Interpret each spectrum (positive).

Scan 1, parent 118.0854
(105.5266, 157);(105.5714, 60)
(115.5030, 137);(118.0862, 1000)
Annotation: Best ion formula, uncertain: C5H12NO2+. This scan alone may not settle the call. RT = 0.9 min

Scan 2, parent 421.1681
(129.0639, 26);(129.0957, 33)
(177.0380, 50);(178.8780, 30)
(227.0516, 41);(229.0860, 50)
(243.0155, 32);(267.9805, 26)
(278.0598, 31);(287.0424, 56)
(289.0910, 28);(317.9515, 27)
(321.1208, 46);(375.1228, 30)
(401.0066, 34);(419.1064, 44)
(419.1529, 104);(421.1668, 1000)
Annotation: Unknown. RT = 1.2 min

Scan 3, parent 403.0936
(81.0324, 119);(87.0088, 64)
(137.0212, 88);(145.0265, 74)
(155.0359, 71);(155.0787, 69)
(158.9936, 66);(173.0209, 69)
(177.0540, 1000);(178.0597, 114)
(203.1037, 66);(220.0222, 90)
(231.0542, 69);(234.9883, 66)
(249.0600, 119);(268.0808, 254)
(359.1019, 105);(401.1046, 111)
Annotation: Losses from the precursor: CO2 to 359.1019. Small ions: 87.0088 C3H3O3+. RT = 1.4 min

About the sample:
Source: Citrus sinensis
Instrument: maXis 4G
Preparation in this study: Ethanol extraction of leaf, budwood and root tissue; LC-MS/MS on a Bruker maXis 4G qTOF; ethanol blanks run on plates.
Genotype: rootstock Swingle
Material: Leaf
Strain: Valencia scion
Extract: ethanol
Setting: orchard grove
Health: Sick
Disease rating: 5
Project: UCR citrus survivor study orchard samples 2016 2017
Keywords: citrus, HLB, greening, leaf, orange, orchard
